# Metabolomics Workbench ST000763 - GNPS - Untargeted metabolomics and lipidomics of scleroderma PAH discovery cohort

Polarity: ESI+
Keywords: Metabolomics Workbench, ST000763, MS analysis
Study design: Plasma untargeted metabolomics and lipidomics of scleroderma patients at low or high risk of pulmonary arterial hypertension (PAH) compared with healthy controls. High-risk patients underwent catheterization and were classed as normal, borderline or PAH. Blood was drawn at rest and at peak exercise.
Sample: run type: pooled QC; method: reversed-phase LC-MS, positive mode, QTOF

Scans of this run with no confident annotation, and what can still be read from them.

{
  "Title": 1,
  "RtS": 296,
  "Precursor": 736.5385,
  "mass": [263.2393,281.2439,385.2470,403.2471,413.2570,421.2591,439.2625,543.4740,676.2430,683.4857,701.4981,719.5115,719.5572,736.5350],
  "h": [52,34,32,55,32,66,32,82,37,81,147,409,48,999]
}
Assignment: Ion formula probably C42H74NO9+.
Peak formulas, by exact mass: 736.5350: C42H74NO9+ (precursor) | 719.5115: C42H71O9+ (NH3 lost) | 701.4981: C42H69O8+ (H2O + NH3 lost) | 683.4857: C42H67O7+ (2 H2O + NH3 lost) | 421.2591: C24H37O6+ | 403.2471: C24H35O5+

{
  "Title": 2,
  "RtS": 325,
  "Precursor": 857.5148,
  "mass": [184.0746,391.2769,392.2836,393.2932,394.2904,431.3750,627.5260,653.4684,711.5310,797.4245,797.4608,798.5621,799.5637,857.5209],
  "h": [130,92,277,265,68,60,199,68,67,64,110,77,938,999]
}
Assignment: The ion is C43H79NaO13P+. This ion alone may not settle the call.

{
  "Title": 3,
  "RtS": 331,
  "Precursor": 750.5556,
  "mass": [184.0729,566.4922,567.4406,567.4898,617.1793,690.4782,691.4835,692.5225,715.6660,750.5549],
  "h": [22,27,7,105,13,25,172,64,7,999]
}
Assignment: Ion formula probably C41H79N2NaO6P+. The selected precursor is its M+1 isotope peak.

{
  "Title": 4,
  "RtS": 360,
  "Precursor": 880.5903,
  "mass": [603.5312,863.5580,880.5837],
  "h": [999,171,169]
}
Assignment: The ion is C45H87NO13P+. This scan alone may not settle the call.

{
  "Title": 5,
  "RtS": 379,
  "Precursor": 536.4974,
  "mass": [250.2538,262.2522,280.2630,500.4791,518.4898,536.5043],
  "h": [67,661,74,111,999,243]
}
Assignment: Losses from the precursor: H2O to 518.4898, 2 H2O to 500.4791. Formula candidates: C32H67NNaO3+ 0.11.

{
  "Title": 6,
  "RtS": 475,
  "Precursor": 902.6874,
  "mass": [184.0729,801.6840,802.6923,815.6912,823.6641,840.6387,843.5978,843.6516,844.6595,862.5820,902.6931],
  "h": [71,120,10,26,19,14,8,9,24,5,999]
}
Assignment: A weak lead: PC O-44:5, C52H96NO7P, [M+Na]+. The selected precursor is its M+2 isotope peak.

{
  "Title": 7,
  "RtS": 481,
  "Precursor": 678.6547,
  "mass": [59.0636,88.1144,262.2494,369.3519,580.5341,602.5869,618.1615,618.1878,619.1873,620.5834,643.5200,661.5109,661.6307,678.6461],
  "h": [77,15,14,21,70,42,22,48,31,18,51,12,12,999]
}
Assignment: Losses from the precursor: NH3 to 661.6307.

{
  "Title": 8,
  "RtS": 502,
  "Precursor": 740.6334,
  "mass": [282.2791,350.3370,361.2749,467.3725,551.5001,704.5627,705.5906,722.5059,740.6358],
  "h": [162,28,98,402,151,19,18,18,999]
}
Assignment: Ion formula probably C44H86NO7+. Likely class: Glycerolipids. This scan alone may not settle the call.
Peak formulas, by exact mass: 740.6358: C44H86NO7+ (precursor) | 467.3725: C28H51O5+ | 361.2749: C23H37O3+ | 282.2791: C18H36NO+

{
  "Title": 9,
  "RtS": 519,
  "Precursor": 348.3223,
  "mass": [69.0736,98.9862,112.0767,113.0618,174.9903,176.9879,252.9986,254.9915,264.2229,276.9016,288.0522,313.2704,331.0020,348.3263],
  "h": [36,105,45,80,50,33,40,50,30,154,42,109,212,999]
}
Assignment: By mass alone: 112.0767 C6H10NO+.

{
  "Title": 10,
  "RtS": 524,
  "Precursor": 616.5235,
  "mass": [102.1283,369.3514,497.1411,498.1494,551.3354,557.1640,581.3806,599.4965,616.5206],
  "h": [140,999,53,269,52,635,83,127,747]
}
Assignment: Losses from the precursor: NH3 to 599.4965. By mass alone: 102.1283 C6H16N+.

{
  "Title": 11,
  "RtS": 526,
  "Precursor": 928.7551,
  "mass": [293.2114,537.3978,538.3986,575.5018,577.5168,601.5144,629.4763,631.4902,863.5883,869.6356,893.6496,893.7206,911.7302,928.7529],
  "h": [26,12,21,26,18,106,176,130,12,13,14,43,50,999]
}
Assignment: Losses from the precursor: NH3 to 911.7302, H2O + NH3 to 893.7206.

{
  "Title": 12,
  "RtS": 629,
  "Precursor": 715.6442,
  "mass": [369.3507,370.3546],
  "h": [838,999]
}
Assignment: Formula candidates: C44H83N4O3+ 0.09.

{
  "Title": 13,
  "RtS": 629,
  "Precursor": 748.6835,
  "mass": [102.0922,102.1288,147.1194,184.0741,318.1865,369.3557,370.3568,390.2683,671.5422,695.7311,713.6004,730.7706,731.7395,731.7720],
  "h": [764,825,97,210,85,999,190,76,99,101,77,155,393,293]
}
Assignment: By mass alone: 102.0922 C5H12NO+.

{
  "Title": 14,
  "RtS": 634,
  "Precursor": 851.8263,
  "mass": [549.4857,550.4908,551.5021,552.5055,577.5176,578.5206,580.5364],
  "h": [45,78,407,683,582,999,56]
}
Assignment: Ion formula probably C54H108NO5+. The selected precursor is its M+1 isotope peak.

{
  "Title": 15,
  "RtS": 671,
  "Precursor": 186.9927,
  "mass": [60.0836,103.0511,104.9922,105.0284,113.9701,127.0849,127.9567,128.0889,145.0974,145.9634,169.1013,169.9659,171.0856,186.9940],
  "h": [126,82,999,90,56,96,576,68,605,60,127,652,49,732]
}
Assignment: Losses from the precursor: NH3 to 169.9659.

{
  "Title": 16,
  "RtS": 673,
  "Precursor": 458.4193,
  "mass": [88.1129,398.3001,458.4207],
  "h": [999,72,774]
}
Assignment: By mass alone: 88.1129 C5H14N+. Formula candidates: C27H56NO4+ 0.71.

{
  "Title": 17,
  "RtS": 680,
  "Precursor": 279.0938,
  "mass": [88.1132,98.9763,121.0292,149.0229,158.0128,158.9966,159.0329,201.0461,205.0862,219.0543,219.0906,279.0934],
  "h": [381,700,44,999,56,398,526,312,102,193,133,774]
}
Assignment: The ion is C18H16OP+. Much of the strong signal is not assigned to this ion.

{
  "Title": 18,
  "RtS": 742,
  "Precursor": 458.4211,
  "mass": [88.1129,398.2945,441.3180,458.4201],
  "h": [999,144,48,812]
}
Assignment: By mass alone: 88.1129 C5H14N+. Formula candidates: C27H56NO4+ 0.54.

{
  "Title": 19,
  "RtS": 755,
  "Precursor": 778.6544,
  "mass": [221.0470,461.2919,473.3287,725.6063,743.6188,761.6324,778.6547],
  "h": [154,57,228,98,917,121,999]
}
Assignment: Losses from the precursor: NH3 to 761.6324, H2O + NH3 to 743.6188.

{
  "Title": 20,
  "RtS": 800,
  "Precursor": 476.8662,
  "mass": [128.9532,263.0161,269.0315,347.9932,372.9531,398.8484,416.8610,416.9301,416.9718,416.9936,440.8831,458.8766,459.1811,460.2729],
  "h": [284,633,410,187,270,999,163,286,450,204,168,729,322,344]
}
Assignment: Reads as inorganic or metal-containing ion.

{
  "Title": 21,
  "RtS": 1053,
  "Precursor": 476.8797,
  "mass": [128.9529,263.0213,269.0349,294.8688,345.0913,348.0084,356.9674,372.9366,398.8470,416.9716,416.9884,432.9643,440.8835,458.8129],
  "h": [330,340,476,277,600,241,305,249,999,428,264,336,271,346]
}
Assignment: Reads as inorganic or metal-containing ion.

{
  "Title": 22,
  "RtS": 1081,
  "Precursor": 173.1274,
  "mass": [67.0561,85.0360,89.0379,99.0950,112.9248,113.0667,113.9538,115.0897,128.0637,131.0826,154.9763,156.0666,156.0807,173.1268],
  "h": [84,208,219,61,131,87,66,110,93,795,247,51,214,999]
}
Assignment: Unassigned.

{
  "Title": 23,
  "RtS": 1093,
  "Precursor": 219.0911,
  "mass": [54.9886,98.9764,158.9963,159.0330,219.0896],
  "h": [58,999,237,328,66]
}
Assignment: Reads as metal adduct ion.
